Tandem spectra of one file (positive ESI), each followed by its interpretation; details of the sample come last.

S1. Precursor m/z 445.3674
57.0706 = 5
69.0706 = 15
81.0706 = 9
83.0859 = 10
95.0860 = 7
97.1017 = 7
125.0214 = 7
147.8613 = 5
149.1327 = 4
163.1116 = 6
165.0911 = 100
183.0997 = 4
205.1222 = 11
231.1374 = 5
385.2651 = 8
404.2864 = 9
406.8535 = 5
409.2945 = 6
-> Likely formula C29H48O3 ([M+H]+, ion C29H49O3+). Class: Prenol lipids. Retention time: 6.8 min.
Annotated peaks: m/z 231.1374 C15H19O2+; m/z 205.1222 C13H17O2+; m/z 165.0911 C10H13O2+; m/z 163.1116 C11H15O+; m/z 149.1327 C11H17+; m/z 97.1017 C7H13+; m/z 95.0860 C7H11+; m/z 83.0859 C6H11+; m/z 81.0706 C6H9+; m/z 69.0706 C5H9+; m/z 57.0706 C4H9+
Possible structures for C29H48O3 [M+H]+ (probability): Cc1c(C)c2c(c(C)c1O)CC(=O)C(C)(CCCC(C)CCCC(C)CCCC(C)C)O2 0.13; Cc1c(C)c2c(c(C)c1O)CCC(C)(CCCC(C)CCCC(C)CCCC1(C)CO1)O2 (in silico) 0.03; none of these 0.84

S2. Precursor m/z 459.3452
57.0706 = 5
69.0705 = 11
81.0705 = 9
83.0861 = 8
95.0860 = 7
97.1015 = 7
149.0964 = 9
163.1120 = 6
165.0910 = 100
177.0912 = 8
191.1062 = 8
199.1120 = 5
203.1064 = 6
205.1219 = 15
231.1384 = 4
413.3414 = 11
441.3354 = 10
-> Likely formula C29H46O4 ([M+H]+, ion C29H47O4+). Class: Prenol lipids. Retention time: 6.8 min.
Annotated peaks: m/z 441.3354 C29H45O3+ (H2O lost); m/z 413.3414 C28H45O2+ (CH2O2 lost); m/z 231.1384 C15H19O2+; m/z 205.1219 C13H17O2+; m/z 203.1064 C13H15O2+; m/z 199.1120 C14H15O+; m/z 191.1062 C12H15O2+; m/z 177.0912 C11H13O2+; m/z 165.0910 C10H13O2+; m/z 163.1120 C11H15O+; m/z 149.0964 C10H13O+; m/z 97.1015 C7H13+; m/z 95.0860 C7H11+; m/z 83.0861 C6H11+; m/z 81.0705 C6H9+; m/z 69.0705 C5H9+; m/z 57.0706 C4H9+
Possible structures for C29H46O4 [M+H]+ (probability): CC(=CCCC(C)CCCC(C)CCCC1(C)CCc2c(C)c(O)c(C)c(C)c2O1)C(=O)O (in silico) 0.14; Cc1c(C)c2c(c(C=O)c1O)CCC(C)(C(=O)CCC(C)CCCC(C)CCCC(C)C)O2 0.10; none of these 0.76

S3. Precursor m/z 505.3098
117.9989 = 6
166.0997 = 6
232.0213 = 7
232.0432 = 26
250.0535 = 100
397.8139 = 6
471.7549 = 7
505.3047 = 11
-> Candidate ion formulas, none certain: C28H45N2O4S+ 0.13. Retention time: 6.9 min.

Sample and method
Sample origin: Homo sapiens
Instrument: Q Exactive
Method: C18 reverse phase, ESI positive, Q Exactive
Material: feces
Treatment: anti-inflammatory diet
Extract: methanol-water (1:1)
Clinical group: rheumatoid arthritis
Time: visit T3
Study: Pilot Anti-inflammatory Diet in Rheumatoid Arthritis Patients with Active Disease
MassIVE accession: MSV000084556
